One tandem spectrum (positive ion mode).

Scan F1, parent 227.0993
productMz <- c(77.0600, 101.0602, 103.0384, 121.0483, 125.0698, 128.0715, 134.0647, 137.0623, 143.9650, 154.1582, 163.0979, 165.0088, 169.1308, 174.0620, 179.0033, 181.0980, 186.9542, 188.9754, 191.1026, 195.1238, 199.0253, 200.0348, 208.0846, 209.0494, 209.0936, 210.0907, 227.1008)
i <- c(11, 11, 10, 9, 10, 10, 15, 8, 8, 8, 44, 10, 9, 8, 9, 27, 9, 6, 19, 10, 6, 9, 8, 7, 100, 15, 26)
By mass alone: 128.0715 C6H10NO2+, 101.0602 C5H9O2+, 77.0600 C3H9O2+. No confident formula. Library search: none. Observed at 0.9 min.

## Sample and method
Species: Homo sapiens
Mass spectrometer: maXis
Study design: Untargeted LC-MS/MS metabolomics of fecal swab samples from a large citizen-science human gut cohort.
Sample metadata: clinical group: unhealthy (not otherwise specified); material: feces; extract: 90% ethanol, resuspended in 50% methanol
Dataset: AmericanGut3K dataset
Keywords: Fecal
